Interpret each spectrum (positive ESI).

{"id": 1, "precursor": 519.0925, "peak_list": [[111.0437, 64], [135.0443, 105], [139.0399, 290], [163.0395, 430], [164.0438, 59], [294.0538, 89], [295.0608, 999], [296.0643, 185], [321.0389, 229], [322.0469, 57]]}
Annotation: Likely formula C27H18O11 ([M+H]+, ion C27H19O11+). Elutes at 4.6 min.
Fragment ions: m/z 111.0437 C6H7O2+; m/z 135.0443 C8H7O2+; m/z 139.0399 C7H7O3+; m/z 163.0395 C9H7O3+; m/z 295.0608 C17H11O5+
Possible structures (probability): 19% globoidnan B, O=C(OC(Cc1ccc(O)c(O)c1)C(=O)O)c1cc2cc(O)c(O)cc2c(-c2ccc(O)c(O)c2)c1C(=O)O as [M+H-H2O]+; 7% O=C(OC(Cc1ccc(O)c(O)c1)C(=O)O)c1cc2cc(O)c(O)cc2c2oc(=O)c3cc(O)ccc3c12 as [M+H]+ (in silico); 74% something else

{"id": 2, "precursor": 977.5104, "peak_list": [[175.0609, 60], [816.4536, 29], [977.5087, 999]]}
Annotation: [M+Na]+ of C49H78O18; a weak lead is CC(=O)OC1C(OC2CCC3(C)C(CCC4(C)C3CC=C3C5CC(C)(C)CCC5(C(=O)OC5OC(CO)C(O)C(O)C5O)CCC34C)C2(C)C)OCC(O)C1OC1OC(CO)C(O)C(O)C1O or something close to it. Likely class: Prenol lipids. This ion alone may not settle the call. Elutes at 5.8 min.
Fragment ions: m/z 175.0609 C7H11O5+; m/z 977.5087 C49H78NaO18+ (precursor)

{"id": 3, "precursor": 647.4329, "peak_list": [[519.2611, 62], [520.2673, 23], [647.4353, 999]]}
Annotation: Tentative composition C32H64NaO11+. This ion alone may not settle the call. Elutes at 8.2 min.

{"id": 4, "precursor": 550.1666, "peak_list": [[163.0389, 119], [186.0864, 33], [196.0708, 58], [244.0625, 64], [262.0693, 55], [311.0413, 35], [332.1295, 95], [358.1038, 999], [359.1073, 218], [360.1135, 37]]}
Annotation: Ranked ion formulas (unconfirmed): C27H29NNaO10+ (score 0.08, explains 100%). Elutes at 1.8 min.

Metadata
Source given for the study: food metagenome
MS platform: maXis
Method: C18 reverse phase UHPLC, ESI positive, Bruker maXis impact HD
Setting: liquid
Material: beverage
Food category: beverage_nonalcoholic
Extract: ethanol-water (9:1)
Data set: GFOP - Food - Beverage - Data set 1
